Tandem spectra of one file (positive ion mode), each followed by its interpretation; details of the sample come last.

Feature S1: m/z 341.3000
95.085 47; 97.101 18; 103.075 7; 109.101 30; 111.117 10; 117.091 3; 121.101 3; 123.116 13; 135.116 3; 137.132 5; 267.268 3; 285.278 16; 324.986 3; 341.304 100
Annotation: By mass alone: 137.132 C10H17+, 135.116 C10H15+, 123.116 C9H15+, 121.101 C9H13+, 111.117 C8H15+, 109.101 C8H13+, 97.101 C7H13+, 95.085 C7H11+. Formula: undetermined. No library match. RT 3748 s.

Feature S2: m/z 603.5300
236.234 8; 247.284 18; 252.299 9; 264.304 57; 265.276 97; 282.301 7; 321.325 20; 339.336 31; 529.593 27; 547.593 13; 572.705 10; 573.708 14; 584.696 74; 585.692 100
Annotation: The ion is C39H71O4+. A better scan would help confirm this. Some main peaks are unassigned, so the spectrum may be mixed. RT 3734 s.

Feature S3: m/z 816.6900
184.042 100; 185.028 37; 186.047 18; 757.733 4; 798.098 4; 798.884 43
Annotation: Tentatively the lipid SM 41:2;O2 (C46H91N2O6P, [M+NH4]+). A better scan would help confirm this. Confidence 0.55. RT 3739 s.

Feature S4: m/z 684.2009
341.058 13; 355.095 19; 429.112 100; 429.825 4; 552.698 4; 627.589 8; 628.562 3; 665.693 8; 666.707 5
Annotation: Likely siloxane background ion. A better scan would help confirm this. Confidence 0.93. RT 3752 s.

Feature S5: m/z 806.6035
184.049 3; 361.320 8; 387.354 33; 392.353 72 "C25H46NO2+"; 415.380 31; 420.387 100; 421.352 4; 446.394 45; 665.690 20; 788.743 43
Annotation: Ion formula probably C47H85NO7P+. A better scan would help confirm this. Confidence 0.72. RT 3740 s.

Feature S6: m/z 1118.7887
131.823 4; 139.838 4; 213.168 4; 235.831 4; 252.267 13 "C17H34N+"; 264.267 100 "C18H34N+"; 282.279 14 "C18H36NO+"; 399.847 5; 403.338 4; 445.052 4; 603.524 7; 670.957 5; 866.653 4
Annotation: [M+H-H2O]+ of C60H113NO18; a weak lead is CCCCCCCCCCCCCC=CC(O)C(COC1OC(CO)C(OC2OC(CO)C(OC3OC(CO)C(O)C(O)C3O)C(O)C2O)C(O)C1O)NC(=O)CCCCCCCCCCCCCCCCCCCCCCC or something close to it. Likely class: Sphingolipids. Confidence 0.52. RT 3735 s.
Chance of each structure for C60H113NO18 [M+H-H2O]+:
- CCCCCCCCCCCCCC=CC(O)C(COC1OC(CO)C(OC2OC(CO)C(OC3OC(CO)C(O)C(O)C3O)C(O)C2O)C(O)C1O)NC(=O)CCCCCCCCCCCCCCCCCCCCCCC (0.12)
- CCCCCCCCCCCCCC=CC(O)C(COC1OC(CO)C(O)C(OC2OC(CO)C(O)C(O)C2O)C1OC1OC(CO)C(O)C(O)C1O)NC(=O)CCCCCCCCCCCCCCCCCCCCCCC (0.07)
- CCCCCCCCCCCCCC=CC(O)C(COC1OC(COC2OC(CO)C(OC3OC(CO)C(O)C(O)C3O)C(O)C2O)C(O)C(O)C1O)NC(=O)CCCCCCCCCCCCCCCCCCCCCCC (0.06)
- iGb3Cer d18:1/24:0, CCCCCCCCCCCCCC=CC(O)C(COC1OC(CO)C(OC2OC(CO)C(O)C(OC3OC(CO)C(O)C(O)C3O)C2O)C(O)C1O)NC(=O)CCCCCCCCCCCCCCCCCCCCCCC (0.06)
- something else (0.69)

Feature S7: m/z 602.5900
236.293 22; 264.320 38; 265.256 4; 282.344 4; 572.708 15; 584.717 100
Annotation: The ion is C40H76NO2+. A better scan would help confirm this. Some main peaks are unassigned, so the spectrum may be mixed. RT 3742 s.

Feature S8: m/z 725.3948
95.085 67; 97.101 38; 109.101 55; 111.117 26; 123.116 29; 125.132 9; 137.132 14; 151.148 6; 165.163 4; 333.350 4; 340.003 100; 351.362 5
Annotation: By mass alone: 151.148 C11H19+, 137.132 C10H17+, 125.132 C9H17+, 123.116 C9H15+, 111.117 C8H15+, 109.101 C8H13+, 97.101 C7H13+, 95.085 C7H11+. Formula: undetermined. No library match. RT 3755 s.

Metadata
Organism: Homo sapiens
Instrument: LTQ Orbitrap Velos
Time: 48 h
Treatment: mock infection (control)
Method: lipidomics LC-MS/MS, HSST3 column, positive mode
Material: primary lung fibroblasts
Dataset: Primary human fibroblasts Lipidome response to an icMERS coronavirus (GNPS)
